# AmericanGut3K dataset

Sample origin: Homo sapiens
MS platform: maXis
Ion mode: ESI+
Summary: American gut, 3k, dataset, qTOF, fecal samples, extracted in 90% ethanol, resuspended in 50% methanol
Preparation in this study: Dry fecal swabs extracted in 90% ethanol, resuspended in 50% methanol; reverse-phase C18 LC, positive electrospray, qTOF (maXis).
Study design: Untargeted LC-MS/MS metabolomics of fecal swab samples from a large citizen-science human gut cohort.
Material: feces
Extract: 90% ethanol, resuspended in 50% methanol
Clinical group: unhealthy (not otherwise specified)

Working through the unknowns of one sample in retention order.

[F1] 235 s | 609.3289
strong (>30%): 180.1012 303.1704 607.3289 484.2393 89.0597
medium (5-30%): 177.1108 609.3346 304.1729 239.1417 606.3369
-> Ion C33H45N4O7+, likely [M+H]+ of C33H44N4O7; structure open. Likely class: Tetrapyrroles and derivatives. This scan alone may not settle the call. (p = 0.79).
Candidates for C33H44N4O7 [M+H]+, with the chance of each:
22% CCC1=C(C)C(Cc2[nH]c(Cc3[nH]c(CC4NC(=O)C(C)=C4CCO)c(C)c3CCC(=O)O)c(CCC(=O)O)c2C)NC1=O
3% CC=C1C(=O)NC(Cc2[nH]c(Cc3[nH]c(=CC4NC(=O)C(C)C4CC)c(=CO)c3CCC(=O)O)c(CCC(=O)O)c2C)C1C
3% CCC1C(=O)NC(Cc2[nH]c(Cc3[nH]c(C=C4NC(=O)C(C)C4CC)c(C)c3CCC(=O)O)c(CCC(=O)O)c2C)C1=CO
72% other
Annotated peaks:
180.1012: C10H14NO2+
239.1417: C17H19O+
303.1704: C17H23N2O3+

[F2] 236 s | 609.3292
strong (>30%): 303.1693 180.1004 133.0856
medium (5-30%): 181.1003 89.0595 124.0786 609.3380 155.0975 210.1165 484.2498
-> Ion C33H45N4O7+, likely [M+H]+ of C33H44N4O7; structure open. Likely class: Tetrapyrroles and derivatives. (p = 0.76).
Annotated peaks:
181.1003: C14H13+
303.1693: C17H23N2O3+
484.2498: C31H34NO4+

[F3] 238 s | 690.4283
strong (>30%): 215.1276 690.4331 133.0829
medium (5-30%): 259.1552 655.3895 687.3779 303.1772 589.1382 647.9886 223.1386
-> Precursor loses H2O + NH3 to 655.3895.

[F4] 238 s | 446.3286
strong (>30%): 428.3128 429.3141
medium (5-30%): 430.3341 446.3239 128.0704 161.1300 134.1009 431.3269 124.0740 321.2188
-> Composition C27H44NO4+; not identified further. This scan alone may not settle the call. (p = 0.92).
Annotated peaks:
128.0704: C6H10NO2+
428.3128: C27H42NO3+ (H2O lost)
446.3239: C27H44NO4+ (precursor)

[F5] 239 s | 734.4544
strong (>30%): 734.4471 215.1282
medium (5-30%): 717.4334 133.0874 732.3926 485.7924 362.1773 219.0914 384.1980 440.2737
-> Composition C33H68NO16+; not identified further. This scan alone may not settle the call.

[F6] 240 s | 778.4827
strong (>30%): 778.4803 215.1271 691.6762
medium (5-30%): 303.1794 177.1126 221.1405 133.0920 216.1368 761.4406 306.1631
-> Best ion formula, uncertain: C35H72NO17+. This scan alone may not settle the call. (p = 0.88).
Annotated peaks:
177.1126: C8H17O4+
215.1271: C11H19O4+
216.1368: C14H18NO+
221.1405: C13H19NO2+•
303.1794: C15H27O6+
778.4803: C35H72NO17+ (precursor)

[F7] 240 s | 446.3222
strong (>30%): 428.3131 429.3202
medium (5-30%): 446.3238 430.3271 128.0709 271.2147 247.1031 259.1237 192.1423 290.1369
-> Best ion formula, uncertain: C25H45NNaO4+. This scan alone may not settle the call. (p = 0.85).
Annotated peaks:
128.0709: C6H10NO2+
290.1369: C14H21NNaO4+
428.3131: C25H43NNaO3+ (H2O lost)
429.3202: C25H44NNaO3+•
446.3238: C25H45NNaO4+ (precursor)

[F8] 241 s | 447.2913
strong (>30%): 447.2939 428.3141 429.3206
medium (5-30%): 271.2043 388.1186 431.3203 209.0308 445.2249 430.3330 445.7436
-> Best ion formula, uncertain: C21H44NaO8+. This ion alone may not settle the call. Much of the strong signal is not assigned to this ion.

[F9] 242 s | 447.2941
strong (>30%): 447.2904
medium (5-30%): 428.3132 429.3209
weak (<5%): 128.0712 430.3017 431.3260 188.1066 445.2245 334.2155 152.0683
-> By mass alone: 128.0712 C6H10NO2+.

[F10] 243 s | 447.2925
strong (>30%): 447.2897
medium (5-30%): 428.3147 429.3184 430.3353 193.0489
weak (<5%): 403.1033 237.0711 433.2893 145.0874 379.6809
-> Best ion formula, uncertain: C21H44NaO8+. This ion alone may not settle the call.

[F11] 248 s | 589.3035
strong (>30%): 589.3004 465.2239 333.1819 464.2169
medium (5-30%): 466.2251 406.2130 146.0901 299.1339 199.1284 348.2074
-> Ion C33H41N4O6+, likely [M+H]+ of C33H40N4O6; structure open. Likely class: Tetrapyrroles and derivatives. This scan alone may not settle the call. (p = 0.70).
Annotated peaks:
299.1339: C12H19N4O5+
333.1819: C18H25N2O4+
348.2074: C22H26N3O+
464.2169: C26H30N3O5+
465.2239: C28H33O6+
589.3004: C33H41N4O6+ (precursor)

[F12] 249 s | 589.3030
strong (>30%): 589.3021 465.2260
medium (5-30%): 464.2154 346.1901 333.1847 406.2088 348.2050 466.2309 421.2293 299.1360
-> Ion C33H41N4O6+, likely [M+H]+ of C33H40N4O6; structure open. Likely class: Tetrapyrroles and derivatives. (p = 0.70).
Candidates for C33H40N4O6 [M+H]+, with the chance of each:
10% CC=C1C(=CC2=NC(=Cc3[nH]c(CC4NC(=O)C(CC)=C4C)c(C)c3CCC(=O)O)C(CCC(=O)O)=C2C)NC(=O)C1C (in silico)
90% other
Annotated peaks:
333.1847: C23H25O2+
346.1901: C22H24N3O+
348.2050: C22H26N3O+
406.2088: C21H30N2O6+•
421.2293: C29H29N2O+
464.2154: C26H30N3O5+
465.2260: C28H33O6+
589.3021: C33H41N4O6+ (precursor)

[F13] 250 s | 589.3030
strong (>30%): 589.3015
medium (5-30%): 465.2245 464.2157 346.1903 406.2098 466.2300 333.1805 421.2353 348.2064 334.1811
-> Ion C33H41N4O6+, likely [M+H]+ of C33H40N4O6; structure open. Likely class: Tetrapyrroles and derivatives. (p = 0.72).
Candidates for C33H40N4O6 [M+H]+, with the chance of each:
10% CC=C1C(=CC2=NC(=Cc3[nH]c(CC4NC(=O)C(CC)=C4C)c(C)c3CCC(=O)O)C(CCC(=O)O)=C2C)NC(=O)C1C (in silico)
90% other
Annotated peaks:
333.1805: C18H25N2O4+
346.1903: C22H24N3O+
348.2064: C22H26N3O+
406.2098: C24H28N3O3+
464.2157: C26H30N3O5+
465.2245: C28H33O6+
589.3015: C33H41N4O6+ (precursor)

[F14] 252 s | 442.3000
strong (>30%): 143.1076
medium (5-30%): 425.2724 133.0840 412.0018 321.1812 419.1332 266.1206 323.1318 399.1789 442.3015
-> Best ion formula, uncertain: C20H44NO9+. This scan alone may not settle the call.

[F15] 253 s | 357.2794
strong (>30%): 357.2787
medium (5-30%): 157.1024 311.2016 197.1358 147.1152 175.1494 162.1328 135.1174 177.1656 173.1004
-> Composition C24H37O2+; not identified further. This scan alone may not settle the call.

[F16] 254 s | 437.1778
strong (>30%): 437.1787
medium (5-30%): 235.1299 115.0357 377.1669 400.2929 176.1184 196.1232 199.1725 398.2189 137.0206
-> Best ion formula, uncertain: C20H30NaO9+. This scan alone may not settle the call.

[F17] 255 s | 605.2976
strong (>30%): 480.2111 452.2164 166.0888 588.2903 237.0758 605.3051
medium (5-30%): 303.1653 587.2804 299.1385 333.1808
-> Best ion formula, uncertain: C33H41N4O7+. Likely class: Tetrapyrroles and derivatives. (p = 0.60).
Annotated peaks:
299.1385: C17H19N2O3+
303.1653: C12H23N4O5+
333.1808: C18H25N2O4+
452.2164: C25H30N3O5+
480.2111: C26H30N3O6+
588.2903: C33H40N4O6+•

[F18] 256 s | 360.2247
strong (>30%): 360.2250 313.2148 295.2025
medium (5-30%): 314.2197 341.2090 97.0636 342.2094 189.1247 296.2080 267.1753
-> Unassigned.

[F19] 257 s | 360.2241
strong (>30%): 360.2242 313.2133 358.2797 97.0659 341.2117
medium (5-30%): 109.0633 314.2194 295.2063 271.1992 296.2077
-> Precursor loses CH2O2 + H2O to 296.2077.

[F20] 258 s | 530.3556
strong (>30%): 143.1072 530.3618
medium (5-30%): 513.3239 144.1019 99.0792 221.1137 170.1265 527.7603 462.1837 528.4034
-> By mass alone: 144.1019 C7H14NO2+, 143.1072 C8H15O2+.

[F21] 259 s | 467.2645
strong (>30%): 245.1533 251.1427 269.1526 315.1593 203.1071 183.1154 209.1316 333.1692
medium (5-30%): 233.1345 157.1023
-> Ion C25H39O8+, likely [M+H]+ of C25H38O8; structure open. (p = 0.89).
Annotated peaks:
183.1154: C14H15+
203.1071: C13H15O2+
209.1316: C16H17+
245.1533: C16H21O2+
251.1427: C18H19O+
333.1692: C19H25O5+

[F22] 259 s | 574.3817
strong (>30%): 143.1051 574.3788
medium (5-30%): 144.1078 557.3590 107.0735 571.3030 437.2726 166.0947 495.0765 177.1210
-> Composition C26H56NO12+; not identified further. This scan alone may not settle the call. Much of the strong signal is not assigned to this ion.

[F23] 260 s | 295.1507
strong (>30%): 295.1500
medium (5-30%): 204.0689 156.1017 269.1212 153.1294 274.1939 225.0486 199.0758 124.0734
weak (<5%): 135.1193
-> Best ion formula, uncertain: C14H24NaO5+. This scan alone may not settle the call.

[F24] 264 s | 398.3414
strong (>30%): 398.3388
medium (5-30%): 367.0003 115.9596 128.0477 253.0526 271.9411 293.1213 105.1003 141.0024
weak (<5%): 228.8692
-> Best ion formula, uncertain: C27H44NO+. This scan alone may not settle the call.

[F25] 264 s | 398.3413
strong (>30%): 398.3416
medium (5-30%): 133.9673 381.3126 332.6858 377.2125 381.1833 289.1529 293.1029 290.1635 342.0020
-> Best ion formula, uncertain: C27H44NO+.

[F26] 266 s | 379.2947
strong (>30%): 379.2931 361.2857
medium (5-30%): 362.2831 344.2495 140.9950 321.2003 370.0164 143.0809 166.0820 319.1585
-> Best ion formula, uncertain: C22H39N2O3+. This scan alone may not settle the call.

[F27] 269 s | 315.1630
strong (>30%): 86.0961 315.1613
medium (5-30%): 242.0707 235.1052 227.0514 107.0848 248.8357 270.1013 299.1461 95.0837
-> Tentatively Clomipramine, CN(C)CCCN1c2ccccc2CCc2ccc(Cl)cc21 (C19H23ClN2, [M+H]+). This scan alone may not settle the call. (p = 0.53).
Candidates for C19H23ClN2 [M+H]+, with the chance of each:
53% Clomipramine, CN(C)CCCN1c2ccccc2CCc2ccc(Cl)cc21
47% other
Annotated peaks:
86.0961: C5H12N+
107.0848: C8H11+
315.1613: C19H24ClN2+ (precursor)

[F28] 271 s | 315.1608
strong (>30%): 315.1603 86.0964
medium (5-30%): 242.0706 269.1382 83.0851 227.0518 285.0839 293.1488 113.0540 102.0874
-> Tentatively Clomipramine, CN(C)CCCN1c2ccccc2CCc2ccc(Cl)cc21 (C19H23ClN2, [M+H]+). (p = 0.61).
Candidates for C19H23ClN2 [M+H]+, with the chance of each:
61% Clomipramine, CN(C)CCCN1c2ccccc2CCc2ccc(Cl)cc21
39% other
Annotated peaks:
83.0851: C6H11+
86.0964: C5H12N+
315.1603: C19H24ClN2+ (precursor)

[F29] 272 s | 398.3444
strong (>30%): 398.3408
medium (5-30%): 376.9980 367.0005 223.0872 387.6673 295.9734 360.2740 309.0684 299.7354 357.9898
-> Best ion formula, uncertain: C27H44NO+. This scan alone may not settle the call.

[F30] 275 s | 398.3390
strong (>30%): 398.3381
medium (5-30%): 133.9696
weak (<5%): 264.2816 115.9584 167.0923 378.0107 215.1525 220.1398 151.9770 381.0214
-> Best ion formula, uncertain: C27H44NO+. This scan alone may not settle the call.

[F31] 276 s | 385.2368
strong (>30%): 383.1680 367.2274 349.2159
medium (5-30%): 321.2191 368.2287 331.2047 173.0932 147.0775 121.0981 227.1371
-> Composition C24H33O4+; not identified further. This scan alone may not settle the call.

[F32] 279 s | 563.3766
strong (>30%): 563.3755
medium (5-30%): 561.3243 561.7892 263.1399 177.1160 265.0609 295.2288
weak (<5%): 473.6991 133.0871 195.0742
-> Composition C27H56NaO10+; not identified further. This ion alone may not settle the call.

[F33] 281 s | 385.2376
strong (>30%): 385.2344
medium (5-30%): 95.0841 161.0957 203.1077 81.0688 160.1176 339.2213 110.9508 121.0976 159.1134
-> Best ion formula, uncertain: C24H33O4+.

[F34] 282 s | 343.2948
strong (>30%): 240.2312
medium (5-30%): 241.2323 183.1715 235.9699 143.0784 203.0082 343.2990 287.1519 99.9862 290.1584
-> Composition C19H39N2O3+; not identified further. Likely class: Carboxylic acids and derivatives. This scan alone may not settle the call. (p = 0.94).
Annotated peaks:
240.2312: C15H30NO+
